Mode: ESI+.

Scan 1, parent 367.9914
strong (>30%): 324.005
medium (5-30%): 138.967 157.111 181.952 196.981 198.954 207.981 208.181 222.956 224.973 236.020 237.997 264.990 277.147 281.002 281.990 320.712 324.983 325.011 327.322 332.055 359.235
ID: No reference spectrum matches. Candidate ion formulas, none certain: C10H10NO12S+ 0.08. Neutral losses: HNCO to 324.983, C3H2O3 to 281.990. Eluted at 31 s.

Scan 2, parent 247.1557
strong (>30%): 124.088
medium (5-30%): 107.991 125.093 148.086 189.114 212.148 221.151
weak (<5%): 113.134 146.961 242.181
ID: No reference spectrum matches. Candidate ion formulas, none certain: C13H19N4O+ 0.47; C12H23O5+ 0.18. Eluted at 340 s.

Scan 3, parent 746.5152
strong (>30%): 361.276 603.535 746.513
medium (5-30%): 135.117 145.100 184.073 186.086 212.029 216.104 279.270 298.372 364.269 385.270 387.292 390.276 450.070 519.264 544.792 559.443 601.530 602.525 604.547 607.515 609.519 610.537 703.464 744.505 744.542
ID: Best ion formula, uncertain: C43H73NO7P+. This scan alone may not settle the call. Confidence 0.72. Eluted at 353 s.
Fragment ions: 746.513 precursor; 703.464 C41H68O7P+ (C2H5N lost); 604.547 C42H70NO+; 603.535 C39H71O4+; 602.525 C42H68NO+; 387.292 C25H39O3+; 279.270 C19H35O+; 216.104 C13H14NO2+; 184.073 C5H15NO4P+; 145.100 C11H13+; 135.117 C10H15+

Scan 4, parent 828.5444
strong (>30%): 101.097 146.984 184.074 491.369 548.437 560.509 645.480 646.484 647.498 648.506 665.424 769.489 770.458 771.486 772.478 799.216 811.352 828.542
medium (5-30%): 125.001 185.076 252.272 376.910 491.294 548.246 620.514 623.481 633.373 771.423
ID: Best ion formula, uncertain: C46H80NNaO8P+. This ion alone may not settle the call. Confidence 0.82. Eluted at 359 s.
Fragment ions: 828.542 precursor; 771.486 C43H73NaO8P+ (C3H7N lost); 252.272 C17H34N+; 101.097 C6H13O+

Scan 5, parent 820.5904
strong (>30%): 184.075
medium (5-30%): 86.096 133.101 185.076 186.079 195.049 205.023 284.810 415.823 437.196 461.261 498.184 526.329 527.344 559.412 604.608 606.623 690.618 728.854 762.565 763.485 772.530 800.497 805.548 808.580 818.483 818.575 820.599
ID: Best ion formula, uncertain: C47H83NO8P+. Eluted at 360 s.

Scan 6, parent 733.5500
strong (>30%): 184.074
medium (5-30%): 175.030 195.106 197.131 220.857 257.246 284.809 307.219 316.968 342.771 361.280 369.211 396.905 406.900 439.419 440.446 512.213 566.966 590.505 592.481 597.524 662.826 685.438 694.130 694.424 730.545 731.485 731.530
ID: Best ion formula, uncertain: C39H78N2O8P+. Confidence 0.58. Eluted at 384 s.
Fragment ions: 597.524 C35H69N2O5+; 440.446 C28H58NO2+; 257.246 C16H33O2+

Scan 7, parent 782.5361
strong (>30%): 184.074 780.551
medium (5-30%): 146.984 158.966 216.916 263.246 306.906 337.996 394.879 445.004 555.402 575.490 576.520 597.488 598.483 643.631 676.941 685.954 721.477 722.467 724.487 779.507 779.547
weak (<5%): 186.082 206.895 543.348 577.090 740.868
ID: Best ion formula, uncertain: C43H77NO9P+. Eluted at 414 s.
Fragment ions: 724.487 C40H71NO8P+ (C3H6O lost); 721.477 C41H70O8P+ (C2H7NO lost); 146.984 C4H4O4P+

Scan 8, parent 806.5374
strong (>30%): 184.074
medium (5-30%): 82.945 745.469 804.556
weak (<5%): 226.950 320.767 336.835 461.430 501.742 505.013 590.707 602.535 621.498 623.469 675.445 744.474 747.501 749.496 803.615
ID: Best ion formula, uncertain: C45H77NO9P+. Eluted at 416 s.

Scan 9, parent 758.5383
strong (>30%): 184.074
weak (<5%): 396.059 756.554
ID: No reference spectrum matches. Candidate ion formulas, none certain: C41H77NO9P+ 0.18. Eluted at 418 s.

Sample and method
Species: Homo sapiens
Acquired on: maXis
Preparation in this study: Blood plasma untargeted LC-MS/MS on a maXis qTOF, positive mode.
Time: 360 min after dosing
Material: blood plasma
Treatment: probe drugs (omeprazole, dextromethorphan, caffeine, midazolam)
Clinical group: before antibiotics
Method: LC-MS/MS positive mode maXis
Study: INN - Drug Metabolism Blood
